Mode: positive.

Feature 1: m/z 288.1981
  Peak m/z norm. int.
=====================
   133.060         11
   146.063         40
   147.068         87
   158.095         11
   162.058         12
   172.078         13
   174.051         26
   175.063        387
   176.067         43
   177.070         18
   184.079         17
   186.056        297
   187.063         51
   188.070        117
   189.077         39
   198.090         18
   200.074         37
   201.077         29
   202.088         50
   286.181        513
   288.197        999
Probably not a sample metabolite as such: calcium adduct ion, CaC17H30N+. Confidence 0.56. Elutes at 8.0 min.

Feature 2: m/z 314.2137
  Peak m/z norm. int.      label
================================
   132.044         40  C8H6NO+
   133.051         29
   141.041         29
   146.068         56
   147.073         32
   148.037         29
   159.068         43
   162.050         36
   171.065         32
   172.075         47 C11H10NO+
   173.088         41
   174.053         56
   175.062        267
   176.062         36
   184.084         37
   186.053        188 C11H8NO2+
   187.088         41
   188.071        294 C11H10NO2+
   198.064         31
   202.099         29
   213.077         89
   214.083         31
   225.098         34
   252.861         43
   257.136         31
   298.203         47
   312.208         46
   314.211        999
Ion formula probably C20H28NO2+. Confidence 0.55. Elutes at 8.0 min.
Chance of each structure for C20H27NO2 [M+H]+: 1-hydroxy-2-[(Z)-undec-4-enyl]quinolin-4-one, CCCCCCC=CCCCc1cc(=O)c2ccccc2n1O 0.21 | 1-methoxy-3-methyl-2-[(E)-non-2-enyl]quinolin-4-one, CCCCCCC=CCc1c(C)c(=O)c2ccccc2n1OC 0.06 | other 0.73

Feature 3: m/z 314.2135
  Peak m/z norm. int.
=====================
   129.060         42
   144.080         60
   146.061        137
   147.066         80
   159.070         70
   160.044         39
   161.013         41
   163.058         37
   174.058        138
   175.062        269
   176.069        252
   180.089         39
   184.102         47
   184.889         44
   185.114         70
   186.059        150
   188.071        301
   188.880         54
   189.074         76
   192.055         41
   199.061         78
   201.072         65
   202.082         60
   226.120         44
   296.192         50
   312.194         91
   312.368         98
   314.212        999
Likely metal adduct ion. Confidence 0.77. Elutes at 8.0 min.

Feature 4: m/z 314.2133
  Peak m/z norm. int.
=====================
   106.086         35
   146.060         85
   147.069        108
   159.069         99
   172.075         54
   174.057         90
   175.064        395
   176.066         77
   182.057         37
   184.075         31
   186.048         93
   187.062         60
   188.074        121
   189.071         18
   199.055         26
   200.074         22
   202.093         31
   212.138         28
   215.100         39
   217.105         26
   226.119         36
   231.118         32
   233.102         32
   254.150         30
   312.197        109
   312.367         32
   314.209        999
Probably not a sample metabolite as such: calcium adduct ion, CaC17H33NNa+. Confidence 0.69. Elutes at 8.0 min.

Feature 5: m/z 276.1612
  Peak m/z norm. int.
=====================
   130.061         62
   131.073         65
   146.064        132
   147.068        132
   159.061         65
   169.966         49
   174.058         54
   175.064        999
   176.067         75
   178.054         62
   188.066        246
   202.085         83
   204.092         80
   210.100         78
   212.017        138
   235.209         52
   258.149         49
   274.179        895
Ion formula probably C16H22NO3+. This scan alone may not settle the call. Elutes at 8.1 min.

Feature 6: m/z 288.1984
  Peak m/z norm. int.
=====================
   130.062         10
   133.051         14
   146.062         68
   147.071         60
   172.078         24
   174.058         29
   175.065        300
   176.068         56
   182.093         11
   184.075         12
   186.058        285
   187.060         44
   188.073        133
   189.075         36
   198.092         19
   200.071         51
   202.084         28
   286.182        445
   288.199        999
Probably not a sample metabolite as such: calcium adduct ion, CaC17H30N+. Confidence 0.56. Elutes at 8.1 min.

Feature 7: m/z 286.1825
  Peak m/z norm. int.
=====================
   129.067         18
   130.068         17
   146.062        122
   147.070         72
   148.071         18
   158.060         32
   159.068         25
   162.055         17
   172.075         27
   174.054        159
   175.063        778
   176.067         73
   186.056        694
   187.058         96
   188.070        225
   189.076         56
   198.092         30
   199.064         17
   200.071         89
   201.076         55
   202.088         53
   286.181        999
Probably not a sample metabolite as such: calcium adduct ion, CaC15H29NNa+. Confidence 0.79. Elutes at 8.2 min.

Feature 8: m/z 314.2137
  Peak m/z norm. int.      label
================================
   116.046         63
   117.058        117
   132.104         32
   146.058         55  C9H8NO+
   147.066         49
   159.070         30
   159.134         38
   162.063         54
   163.066         32
   174.060        139
   175.063        590
   176.062         30
   184.079         62
   186.055        196 C11H8NO2+
   186.129         43 C13H16N+
   188.073        288 C11H10NO2+
   189.078         33
   198.091         40 C13H12NO+
   200.075         40
   201.081         43
   202.095        126
   223.130         32
   227.099         32
   228.234         32
   257.147         43
   267.992         41
   312.208         89
   314.211        999
Ion formula probably C20H28NO2+. Likely class: Quinolines and derivatives. Confidence 0.61. Elutes at 8.2 min.
Chance of each structure for C20H27NO2 [M+H]+: 1-hydroxy-2-[(Z)-undec-4-enyl]quinolin-4-one, CCCCCCC=CCCCc1cc(=O)c2ccccc2n1O 0.15 | other 0.85

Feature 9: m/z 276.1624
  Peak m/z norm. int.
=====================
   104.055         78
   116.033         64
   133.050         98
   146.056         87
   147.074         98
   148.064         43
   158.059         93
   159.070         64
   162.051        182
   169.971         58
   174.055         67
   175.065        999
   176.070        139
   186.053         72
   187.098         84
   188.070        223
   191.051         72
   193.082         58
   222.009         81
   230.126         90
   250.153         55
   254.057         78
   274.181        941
C16H22NO3+; most likely C16H21NO3 as [M+H]+. No structure assigned. Some main peaks are unassigned, so the spectrum may be mixed. Elutes at 8.3 min.

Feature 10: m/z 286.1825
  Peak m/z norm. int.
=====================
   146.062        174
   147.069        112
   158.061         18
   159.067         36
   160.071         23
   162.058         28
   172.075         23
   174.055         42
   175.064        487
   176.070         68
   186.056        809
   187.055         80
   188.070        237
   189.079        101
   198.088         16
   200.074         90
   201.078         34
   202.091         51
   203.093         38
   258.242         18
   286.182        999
Probably not a sample metabolite as such: calcium adduct ion, CaC15H29NNa+. Confidence 0.79. Elutes at 8.3 min.

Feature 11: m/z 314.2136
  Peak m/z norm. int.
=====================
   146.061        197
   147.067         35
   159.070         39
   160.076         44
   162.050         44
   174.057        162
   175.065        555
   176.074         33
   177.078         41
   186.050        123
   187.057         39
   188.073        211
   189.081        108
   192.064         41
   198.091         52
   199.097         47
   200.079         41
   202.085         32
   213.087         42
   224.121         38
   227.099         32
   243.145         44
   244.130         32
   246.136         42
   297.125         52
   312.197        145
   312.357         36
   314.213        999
Likely metal adduct ion. Confidence 0.77. Elutes at 8.3 min.

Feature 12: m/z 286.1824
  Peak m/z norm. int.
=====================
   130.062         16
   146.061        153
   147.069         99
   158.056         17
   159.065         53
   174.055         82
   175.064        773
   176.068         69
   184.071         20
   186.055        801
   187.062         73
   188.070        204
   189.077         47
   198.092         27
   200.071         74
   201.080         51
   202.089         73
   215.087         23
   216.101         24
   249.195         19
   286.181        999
Probably not a sample metabolite as such: calcium adduct ion, CaC15H29NNa+. Confidence 0.79. Elutes at 8.4 min.

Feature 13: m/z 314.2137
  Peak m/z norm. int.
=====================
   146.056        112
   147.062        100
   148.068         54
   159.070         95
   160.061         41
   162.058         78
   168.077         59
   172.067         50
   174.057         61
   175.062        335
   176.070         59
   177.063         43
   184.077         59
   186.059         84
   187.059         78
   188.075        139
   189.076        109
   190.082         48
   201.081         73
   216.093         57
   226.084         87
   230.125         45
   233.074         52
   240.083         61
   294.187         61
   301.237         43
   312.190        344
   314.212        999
Ion formula probably C20H28NO2+. Elutes at 8.4 min.

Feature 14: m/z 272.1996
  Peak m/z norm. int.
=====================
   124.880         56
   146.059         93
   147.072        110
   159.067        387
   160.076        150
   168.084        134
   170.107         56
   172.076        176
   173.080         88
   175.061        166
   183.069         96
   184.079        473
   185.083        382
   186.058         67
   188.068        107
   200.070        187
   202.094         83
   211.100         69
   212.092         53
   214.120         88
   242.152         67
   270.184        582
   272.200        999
[M+H]+ of C18H25NO; best candidate, uncertain: 2-Nonylquinolin-4(1h)-One, CCCCCCCCCc1cc(=O)c2ccccc2[nH]1. Elutes at 8.4 min.

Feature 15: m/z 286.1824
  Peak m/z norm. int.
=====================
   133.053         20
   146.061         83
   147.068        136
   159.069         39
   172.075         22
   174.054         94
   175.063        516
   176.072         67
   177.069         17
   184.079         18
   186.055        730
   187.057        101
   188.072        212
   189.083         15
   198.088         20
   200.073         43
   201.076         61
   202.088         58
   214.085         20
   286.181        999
Probably not a sample metabolite as such: calcium adduct ion, CaC15H29NNa+. Confidence 0.79. Elutes at 8.4 min.

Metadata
Sample origin: Pseudomonas aeruginosa
Mass spectrometer: microTOF LC
Strain: PA14
Extract: ethyl acetate/methanol
Genotype: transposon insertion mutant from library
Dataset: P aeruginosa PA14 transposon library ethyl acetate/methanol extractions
Keywords: proteomics
